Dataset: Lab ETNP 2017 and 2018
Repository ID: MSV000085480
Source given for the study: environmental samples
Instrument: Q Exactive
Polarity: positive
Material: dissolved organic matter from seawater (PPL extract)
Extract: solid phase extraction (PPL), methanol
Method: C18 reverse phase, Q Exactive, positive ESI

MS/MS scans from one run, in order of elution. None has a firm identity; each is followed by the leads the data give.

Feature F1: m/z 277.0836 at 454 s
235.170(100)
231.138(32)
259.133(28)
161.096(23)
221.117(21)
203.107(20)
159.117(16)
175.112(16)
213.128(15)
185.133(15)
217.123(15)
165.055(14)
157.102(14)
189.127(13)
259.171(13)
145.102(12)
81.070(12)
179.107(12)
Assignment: Tentative composition C13H18KO4+. Another ion of the same compound would help confirm this.
Fragment ions: 81.070: C6H9+ loss of C7H9KO4; 145.102: C11H13+ loss of C2H5KO4; 157.102: C12H13+ loss of CH5KO4; 159.117: C12H15+ loss of CH3KO4; 161.096: C11H13O+ loss of C2H5KO3; 165.055: C9H9O3+ loss of C4H9KO; 175.112: C12H15O+ loss of CH3KO3; 179.107: C11H15O2+ loss of C2H3KO2; 203.107: C13H15O2+ loss of H3KO2; 221.117: C13H17O3+ loss of HKO

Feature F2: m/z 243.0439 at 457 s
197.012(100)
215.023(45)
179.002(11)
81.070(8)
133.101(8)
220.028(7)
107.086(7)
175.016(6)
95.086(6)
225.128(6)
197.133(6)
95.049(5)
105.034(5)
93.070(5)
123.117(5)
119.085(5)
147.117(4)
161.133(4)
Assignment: Fragments with one fitting formula: 107.086 C8H11+, 95.086 C7H11+, 95.049 C6H7O+, 81.070 C6H9+.

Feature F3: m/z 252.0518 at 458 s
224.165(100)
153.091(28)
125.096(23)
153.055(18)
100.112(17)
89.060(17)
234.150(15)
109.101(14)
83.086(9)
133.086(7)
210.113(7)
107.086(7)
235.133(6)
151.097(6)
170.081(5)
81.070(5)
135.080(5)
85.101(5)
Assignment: Fragments with one fitting formula: 153.055 C8H9O3+, 133.086 C6H13O3+, 107.086 C8H11+, 100.112 C6H14N+, 89.060 C4H9O2+, 83.086 C6H11+.

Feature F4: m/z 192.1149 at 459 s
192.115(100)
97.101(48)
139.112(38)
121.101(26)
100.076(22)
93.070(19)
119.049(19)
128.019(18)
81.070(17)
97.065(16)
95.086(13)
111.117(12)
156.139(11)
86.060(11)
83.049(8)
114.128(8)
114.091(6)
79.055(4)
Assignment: Ion C9H19ClNO+, likely [M+H]+ of C9H18ClNO; structure open.
Ranked candidates for C9H18ClNO [M+H]+: 9-chlorononanamide, NC(=O)CCCCCCCCCl, p=44%; something else, p=56%
Fragment ions: 79.055: C6H7+ loss of C3H12ClNO; 81.070: C6H9+ loss of C3H10ClNO; 83.049: C5H7O+ loss of C4H12ClN; 86.060: C4H8NO+ loss of C5H11Cl; 93.070: C7H9+ loss of C2H10ClNO; 95.086: C7H11+ loss of C2H8ClNO; 97.065: C6H9O+ loss of C3H10ClN; 97.101: C7H13+ loss of C2H6ClNO; 100.076: C5H10NO+ loss of C4H9Cl; 111.117: C8H15+ loss of CH4ClNO; 114.091: C6H12NO+ loss of C3H7Cl; 114.128: C7H16N+ loss of C2H3ClO; 156.139: C9H18NO+ loss of HCl; 192.115: C9H19ClNO+ (precursor)

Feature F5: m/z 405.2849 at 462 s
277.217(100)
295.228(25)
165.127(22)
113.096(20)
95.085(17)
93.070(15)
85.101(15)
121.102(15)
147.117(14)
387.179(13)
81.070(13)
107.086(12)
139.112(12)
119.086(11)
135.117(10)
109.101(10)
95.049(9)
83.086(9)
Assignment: Tentatively the lipid MG 18:1;O3 (C21H40O7, [M+H]+).
Fragment ions: 81.070: C6H9+; 83.086: C6H11+; 85.101: C6H13+; 93.070: C7H9+; 95.049: C6H7O+; 95.085: C7H11+; 107.086: C8H11+; 109.101: C8H13+; 113.096: C7H13O+; 119.086: C9H11+; 121.102: C9H13+; 135.117: C10H15+; 139.112: C9H15O+; 147.117: C11H15+; 165.127: C11H17O+; 277.217: C18H29O2+ loss of C3H12O5; 295.228: C18H31O3+ loss of C3H10O4

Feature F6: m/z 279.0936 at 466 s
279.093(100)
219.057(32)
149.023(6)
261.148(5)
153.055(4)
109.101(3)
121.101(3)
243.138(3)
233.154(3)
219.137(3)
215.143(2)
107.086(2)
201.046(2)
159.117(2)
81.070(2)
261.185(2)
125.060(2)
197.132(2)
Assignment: Tentative composition C18H16OP+. This scan alone may not settle the call.

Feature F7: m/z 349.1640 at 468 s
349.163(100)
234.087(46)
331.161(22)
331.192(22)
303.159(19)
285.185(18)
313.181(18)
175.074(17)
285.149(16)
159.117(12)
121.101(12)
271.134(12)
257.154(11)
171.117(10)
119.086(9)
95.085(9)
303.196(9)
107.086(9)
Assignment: Tentative composition C17H26NaO6+.
Fragment ions: 95.085: C7H11+; 107.086: C8H11+; 119.086: C9H11+; 121.101: C9H13+; 159.117: C12H15+ loss of C5H11NaO6; 171.117: C13H15+ loss of C4H11NaO6; 175.074: C9H12NaO2+ loss of C8H14O4; 234.087: C11H15NaO4+•; 257.154: C17H21O2+ loss of H5NaO4; 271.134: C17H19O3+ loss of H7NaO3; 349.163: C17H26NaO6+ (precursor)

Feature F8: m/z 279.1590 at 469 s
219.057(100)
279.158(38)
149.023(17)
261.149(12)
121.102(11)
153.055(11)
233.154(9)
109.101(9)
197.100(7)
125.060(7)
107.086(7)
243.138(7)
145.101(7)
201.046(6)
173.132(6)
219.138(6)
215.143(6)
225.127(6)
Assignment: Tentative composition C16H23O4+. This scan alone may not settle the call.

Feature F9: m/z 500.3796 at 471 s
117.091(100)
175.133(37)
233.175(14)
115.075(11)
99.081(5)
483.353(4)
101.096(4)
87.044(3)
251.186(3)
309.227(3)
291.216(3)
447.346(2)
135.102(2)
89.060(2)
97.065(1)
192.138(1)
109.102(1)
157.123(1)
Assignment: Likely PPG (8), CC(O)COC(C)COC(C)COC(C)COC(C)COC(C)COC(C)COC(C)CO (C24H50O9, [M+NH4]+). Likely class: Organooxygen compounds.
Ranked candidates for C24H50O9 [M+NH4]+: PPG (8), CC(O)COC(C)COC(C)COC(C)COC(C)COC(C)COC(C)COC(C)CO, p=77%; OCCCOCCCOCCCOCCCOCCCOCCCOCCCOCCCO, p=5%; CC(O)COC(C)COC(C)COC(C)COCC(C)OCC(C)OCC(C)OCC(C)O, p=4%; something else, p=14%
Fragment ions: 99.081: C6H11O+; 115.075: C6H11O2+; 117.091: C6H13O2+; 175.133: C9H19O3+; 233.175: C12H25O4+; 483.353: C24H51O9+ loss of NH3

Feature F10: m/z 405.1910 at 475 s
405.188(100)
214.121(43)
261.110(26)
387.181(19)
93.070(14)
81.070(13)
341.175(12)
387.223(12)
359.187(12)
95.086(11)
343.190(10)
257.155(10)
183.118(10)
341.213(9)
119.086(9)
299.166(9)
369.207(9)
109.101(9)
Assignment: Precursor loses H2O to 387.181, CH2O2 + H2O to 341.175. Fragments with one fitting formula: 119.086 C9H11+, 109.101 C8H13+, 95.086 C7H11+, 93.070 C7H9+, 81.070 C6H9+.

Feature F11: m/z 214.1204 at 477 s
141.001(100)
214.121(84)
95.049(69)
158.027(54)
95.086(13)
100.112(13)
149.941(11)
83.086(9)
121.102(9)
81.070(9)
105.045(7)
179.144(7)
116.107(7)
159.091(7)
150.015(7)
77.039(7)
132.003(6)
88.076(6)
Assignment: The ion is C12H17NNaO+. Another ion of the same compound would help confirm this.

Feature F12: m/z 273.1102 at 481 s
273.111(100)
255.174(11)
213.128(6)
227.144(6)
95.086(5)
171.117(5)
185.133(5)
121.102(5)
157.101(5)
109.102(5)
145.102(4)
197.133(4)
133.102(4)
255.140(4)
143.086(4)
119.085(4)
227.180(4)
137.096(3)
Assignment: Ion C14H18NaO4+, likely [M+Na]+ of C14H18O4; structure open.
Fragment ions: 95.086: C7H11+ loss of C7H7NaO4; 109.102: C8H13+ loss of C6H5NaO4; 119.085: C9H11+ loss of C5H7NaO4; 121.102: C9H13+ loss of C5H5NaO4; 133.102: C10H13+ loss of C4H5NaO4; 137.096: C9H13O+ loss of C5H5NaO3; 143.086: C11H11+ loss of C3H7NaO4; 145.102: C11H13+ loss of C3H5NaO4; 157.101: C12H13+ loss of C2H5NaO4; 171.117: C13H15+ loss of CH3NaO4; 273.111: C14H18NaO4+ (precursor)

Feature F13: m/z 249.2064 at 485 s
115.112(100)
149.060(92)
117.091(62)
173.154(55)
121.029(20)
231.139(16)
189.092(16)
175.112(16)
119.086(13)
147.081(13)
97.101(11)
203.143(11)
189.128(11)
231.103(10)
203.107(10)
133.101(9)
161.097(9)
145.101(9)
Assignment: Ion C13H29O4+, likely [M+H]+ of C13H28O4; structure open.
Fragment ions: 97.101: C7H13+ loss of C6H16O4; 115.112: C7H15O+ loss of C6H14O3; 117.091: C6H13O2+ loss of C7H16O2; 119.086: C9H11+ loss of C4H18O4; 133.101: C10H13+ loss of C3H16O4; 173.154: C10H21O2+ loss of C3H8O2

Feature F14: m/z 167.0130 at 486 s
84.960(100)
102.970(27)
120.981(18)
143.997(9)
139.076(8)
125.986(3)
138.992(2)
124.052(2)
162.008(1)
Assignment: Likely inorganic or metal-containing ion.

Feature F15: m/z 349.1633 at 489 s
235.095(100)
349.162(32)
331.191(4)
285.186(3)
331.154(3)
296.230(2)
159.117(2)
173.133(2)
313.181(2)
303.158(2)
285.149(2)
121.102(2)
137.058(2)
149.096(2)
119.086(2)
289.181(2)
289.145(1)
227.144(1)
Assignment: Tentative composition C17H26NaO6+.
Fragment ions: 235.095: C11H16NaO4+ loss of C6H10O2; 349.162: C17H26NaO6+ (precursor)

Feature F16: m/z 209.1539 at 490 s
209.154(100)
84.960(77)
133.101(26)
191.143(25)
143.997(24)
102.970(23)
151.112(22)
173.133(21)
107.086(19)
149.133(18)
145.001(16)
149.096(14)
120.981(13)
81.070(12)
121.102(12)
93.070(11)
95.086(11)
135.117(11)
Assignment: Ion C13H21O2+, likely [M+H]+ of C13H20O2; structure open.
Ranked candidates for C13H20O2 [M+H]+: CC(=O)C=CC12OC1(C)CCCC2(C)C, p=10%; CC(=O)C=CC1C(C)=CC(O)CC1(C)C, p=6%; something else, p=84%
Fragment ions: 81.070: C6H9+ loss of C7H12O2; 93.070: C7H9+ loss of C6H12O2; 95.086: C7H11+ loss of C6H10O2; 107.086: C8H11+ loss of C5H10O2; 121.102: C9H13+ loss of C4H8O2; 133.101: C10H13+ loss of C3H8O2; 135.117: C10H15+ loss of C3H6O2; 149.096: C10H13O+ loss of C3H8O; 149.133: C11H17+ loss of C2H4O2; 151.112: C10H15O+ loss of C3H6O; 173.133: C13H17+ loss of 2 H2O; 191.143: C13H19O+ loss of H2O; 209.154: C13H21O2+ (precursor)

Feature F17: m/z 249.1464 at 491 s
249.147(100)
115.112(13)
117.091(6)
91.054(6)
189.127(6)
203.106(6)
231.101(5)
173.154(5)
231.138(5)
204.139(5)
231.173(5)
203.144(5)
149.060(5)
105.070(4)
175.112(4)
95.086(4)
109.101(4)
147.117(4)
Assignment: Ion C13H22NaO3+, likely [M+Na]+ of C13H22O3; structure open. Another ion of the same compound would help confirm this.
Fragment ions: 91.054: C7H7+ loss of C6H15NaO3; 95.086: C7H11+ loss of C6H11NaO3; 105.070: C8H9+ loss of C5H13NaO3; 109.101: C8H13+ loss of C5H9NaO3; 115.112: C7H15O+ loss of C6H7NaO2; 117.091: C6H13O2+ loss of C7H9NaO; 147.117: C11H15+ loss of C2H7NaO3; 173.154: C10H21O2+ loss of C3HNaO; 175.112: C12H15O+ loss of CH7NaO2; 189.127: C13H17O+ loss of H5NaO2; 249.147: C13H22NaO3+ (precursor)

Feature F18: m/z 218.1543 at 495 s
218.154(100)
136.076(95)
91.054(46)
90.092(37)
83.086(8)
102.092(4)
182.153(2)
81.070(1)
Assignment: Likely N-Cyclohexyl-2-phenylacetamide, O=C(Cc1ccccc1)NC1CCCCC1 (C14H19NO, [M+H]+). Likely class: Benzene and substituted derivatives.
Ranked candidates for C14H19NO [M+H]+: N-Cyclohexyl-2-phenylacetamide, O=C(Cc1ccccc1)NC1CCCCC1, p=74%; something else, p=26%
Fragment ions: 83.086: C6H11+ loss of C8H9NO; 90.092: C4H12NO+ loss of C10H8; 91.054: C7H7+ benzyl/tropylium; 102.092: C5H12NO+ loss of C9H8; 136.076: C8H10NO+ loss of C6H10; 218.154: C14H20NO+ (precursor)

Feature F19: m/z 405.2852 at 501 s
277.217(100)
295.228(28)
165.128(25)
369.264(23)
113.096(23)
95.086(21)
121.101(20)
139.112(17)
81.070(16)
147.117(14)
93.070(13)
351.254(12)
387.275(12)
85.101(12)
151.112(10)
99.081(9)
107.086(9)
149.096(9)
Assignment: Tentatively the lipid MG 18:1;O3 (C21H40O7, [M+H]+).
Fragment ions: 81.070: C6H9+; 85.101: C6H13+; 93.070: C7H9+; 95.086: C7H11+; 99.081: C6H11O+; 107.086: C8H11+; 113.096: C7H13O+; 121.101: C9H13+; 139.112: C9H15O+; 147.117: C11H15+; 149.096: C10H13O+; 151.112: C10H15O+; 165.128: C11H17O+; 277.217: C18H29O2+ loss of C3H12O5; 295.228: C18H31O3+ loss of C3H10O4; 351.254: C21H35O4+ loss of 3 H2O; 369.264: C21H37O5+ loss of 2 H2O; 387.275: C21H39O6+ loss of H2O

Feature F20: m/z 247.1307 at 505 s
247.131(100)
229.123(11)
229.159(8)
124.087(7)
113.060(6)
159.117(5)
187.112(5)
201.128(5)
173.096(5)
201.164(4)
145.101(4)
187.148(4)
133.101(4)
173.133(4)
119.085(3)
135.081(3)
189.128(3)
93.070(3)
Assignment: Ion C13H20NaO3+, likely [M+Na]+ of C13H20O3; structure open. This scan alone may not settle the call.
Fragment ions: 93.070: C7H9+ loss of C6H11NaO3; 113.060: C6H9O2+ loss of C7H11NaO; 119.085: C9H11+ loss of C4H9NaO3; 133.101: C10H13+ loss of C3H7NaO3; 135.081: C9H11O+ loss of C4H9NaO2; 145.101: C11H13+ loss of C2H7NaO3; 159.117: C12H15+ loss of CH5NaO3; 173.096: C12H13O+ loss of CH7NaO2; 173.133: C13H17+ loss of H3NaO3; 187.112: C13H15O+ loss of H5NaO2; 189.128: C13H17O+ loss of H3NaO2; 247.131: C13H20NaO3+ (precursor)

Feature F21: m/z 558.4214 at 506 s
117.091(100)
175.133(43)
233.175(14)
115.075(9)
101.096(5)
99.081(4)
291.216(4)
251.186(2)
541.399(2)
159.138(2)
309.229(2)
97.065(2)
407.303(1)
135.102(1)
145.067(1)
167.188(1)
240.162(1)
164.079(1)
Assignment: Tentatively PPG (9), CC(O)COC(C)COC(C)COC(C)COC(C)COC(C)COC(C)COC(C)COC(C)CO (C27H56O10, [M+NH4]+). Likely class: Organooxygen compounds.
Ranked candidates for C27H56O10 [M+NH4]+: PPG (9), CC(O)COC(C)COC(C)COC(C)COC(C)COC(C)COC(C)COC(C)COC(C)CO, p=67%; something else, p=33%
Fragment ions: 99.081: C6H11O+; 101.096: C6H13O+; 115.075: C6H11O2+; 117.091: C6H13O2+; 175.133: C9H19O3+; 233.175: C12H25O4+

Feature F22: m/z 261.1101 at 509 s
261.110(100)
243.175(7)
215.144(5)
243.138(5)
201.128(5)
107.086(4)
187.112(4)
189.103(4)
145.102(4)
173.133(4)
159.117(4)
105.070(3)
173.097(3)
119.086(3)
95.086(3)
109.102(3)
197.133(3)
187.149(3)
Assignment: Ion C13H18NaO4+, likely [M+Na]+ of C13H18O4; structure open.
Fragment ions: 95.086: C7H11+ loss of C6H7NaO4; 105.070: C8H9+ loss of C5H9NaO4; 107.086: C8H11+ loss of C5H7NaO4; 109.102: C8H13+ loss of C5H5NaO4; 119.086: C9H11+ loss of C4H7NaO4; 145.102: C11H13+ loss of C2H5NaO4; 159.117: C12H15+ loss of CH3NaO4; 173.097: C12H13O+ loss of CH5NaO3; 187.112: C13H15O+ loss of H3NaO3; 261.110: C13H18NaO4+ (precursor)

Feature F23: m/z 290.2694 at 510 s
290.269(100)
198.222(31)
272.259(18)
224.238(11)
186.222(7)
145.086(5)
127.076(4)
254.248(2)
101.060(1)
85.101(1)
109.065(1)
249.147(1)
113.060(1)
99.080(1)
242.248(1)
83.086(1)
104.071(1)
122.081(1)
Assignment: [M+H]+ of C16H35NO3; a weak lead is 2-(dodecylamino)-2-(hydroxymethyl)propane-1,3-diol, CCCCCCCCCCCCNC(CO)(CO)CO or something close to it.
Ranked candidates for C16H35NO3 [M+H]+: 2-(dodecylamino)-2-(hydroxymethyl)propane-1,3-diol, CCCCCCCCCCCCNC(CO)(CO)CO, p=65%; something else, p=35%
Fragment ions: 85.101: C6H13+; 101.060: C5H9O2+ loss of C11H27NO; 127.076: C7H11O2+ loss of C9H25NO; 145.086: C7H13O3+ loss of C9H23N; 186.222: C12H28N+ loss of C4H8O3; 198.222: C13H28N+ loss of C3H8O3; 224.238: C15H30N+ loss of CH6O3; 254.248: C16H32NO+ loss of 2 H2O; 272.259: C16H34NO2+ loss of H2O; 290.269: C16H36NO3+ (precursor)

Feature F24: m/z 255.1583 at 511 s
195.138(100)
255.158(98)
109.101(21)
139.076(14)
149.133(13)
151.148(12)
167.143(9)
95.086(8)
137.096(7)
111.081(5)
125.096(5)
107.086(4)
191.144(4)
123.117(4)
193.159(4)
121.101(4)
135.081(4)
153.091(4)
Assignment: Precursor loses C2H4O2 to 195.138, C6H10O4 to 109.101. Fragments with one fitting formula: 167.143 C11H19O+, 151.148 C11H19+, 149.133 C11H17+, 139.076 C8H11O2+, 137.096 C9H13O+, 125.096 C8H13O+, 111.081 C7H11O+, 109.101 C8H13+, 95.086 C7H11+.

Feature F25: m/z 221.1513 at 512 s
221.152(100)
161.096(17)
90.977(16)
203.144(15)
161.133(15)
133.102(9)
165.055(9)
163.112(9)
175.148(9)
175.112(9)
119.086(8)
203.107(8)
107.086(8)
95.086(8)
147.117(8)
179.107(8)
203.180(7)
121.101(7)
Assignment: Ion C12H22NaO2+, likely [M+Na]+ of C12H22O2; structure open.
